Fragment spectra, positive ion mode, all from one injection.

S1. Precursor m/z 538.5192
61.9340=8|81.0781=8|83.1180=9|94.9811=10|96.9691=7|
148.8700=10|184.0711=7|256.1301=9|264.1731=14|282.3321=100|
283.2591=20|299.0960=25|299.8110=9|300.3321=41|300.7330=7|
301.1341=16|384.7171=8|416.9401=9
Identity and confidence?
Best ion formula, uncertain: C34H68NO3+. Some main peaks are unassigned, so the spectrum may be mixed. Eluted at 28.6 min.

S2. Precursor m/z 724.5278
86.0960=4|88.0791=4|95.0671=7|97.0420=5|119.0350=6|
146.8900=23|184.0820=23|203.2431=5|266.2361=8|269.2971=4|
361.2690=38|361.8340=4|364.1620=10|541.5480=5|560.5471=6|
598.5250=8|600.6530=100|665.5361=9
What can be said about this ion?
Best ion formula, uncertain: C41H75NO7P+. Some main peaks are unassigned, so the spectrum may be mixed. Eluted at 28.6 min.

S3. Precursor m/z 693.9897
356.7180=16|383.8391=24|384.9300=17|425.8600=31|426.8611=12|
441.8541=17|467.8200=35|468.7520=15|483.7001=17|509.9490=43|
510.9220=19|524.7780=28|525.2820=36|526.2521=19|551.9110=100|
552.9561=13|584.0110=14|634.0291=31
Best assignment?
Likely inorganic or metal-containing ion. Eluted at 28.6 min.

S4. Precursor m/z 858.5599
86.0591=26 [C4H8NO+]|104.0850=6|146.9200=11|184.1121=100 [C13H14N+]|185.1300=8|
283.8360=35|284.2120=26|292.0950=7 [C18H14NO3+]|508.2530=9|558.5201=19 [C35H69NNaO2+]|
566.9750=8|576.6031=17|593.3810=8|654.5041=8|676.6220=57|
800.4471=28|800.8190=9|841.6620=10
Identity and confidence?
Best ion formula, uncertain: C47H82NNaO9P+. This ion alone may not settle the call. Eluted at 28.6 min.

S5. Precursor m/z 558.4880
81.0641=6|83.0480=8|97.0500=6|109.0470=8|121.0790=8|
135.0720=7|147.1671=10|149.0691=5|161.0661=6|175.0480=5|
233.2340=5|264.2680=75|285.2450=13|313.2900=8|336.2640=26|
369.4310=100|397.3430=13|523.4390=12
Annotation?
Best ion formula, uncertain: C36H64NO3+. Eluted at 28.6 min.

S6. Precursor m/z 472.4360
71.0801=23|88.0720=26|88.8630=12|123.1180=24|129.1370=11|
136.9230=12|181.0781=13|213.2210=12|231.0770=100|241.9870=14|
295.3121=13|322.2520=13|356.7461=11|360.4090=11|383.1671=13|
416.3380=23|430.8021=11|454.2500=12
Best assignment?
Best ion formula, uncertain: C28H58NO4+. Some main peaks are unassigned, so the spectrum may be mixed. Eluted at 28.7 min.

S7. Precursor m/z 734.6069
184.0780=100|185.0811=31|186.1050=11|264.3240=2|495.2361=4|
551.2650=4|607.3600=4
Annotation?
Best ion formula, uncertain: C41H85NO7P+. A better scan would help confirm this. Some main peaks are unassigned, so the spectrum may be mixed. Eluted at 28.7 min.

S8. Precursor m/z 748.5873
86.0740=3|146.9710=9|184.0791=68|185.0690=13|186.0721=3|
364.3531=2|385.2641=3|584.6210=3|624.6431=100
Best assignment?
Best ion formula, uncertain: C41H83NO8P+. A better scan would help confirm this. Some main peaks are unassigned, so the spectrum may be mixed. Eluted at 28.7 min.

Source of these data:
Source: Homo sapiens
Instrument: Orbitrap Eclipse
Method: MS/MS in quadrupole linear ion trap
Material: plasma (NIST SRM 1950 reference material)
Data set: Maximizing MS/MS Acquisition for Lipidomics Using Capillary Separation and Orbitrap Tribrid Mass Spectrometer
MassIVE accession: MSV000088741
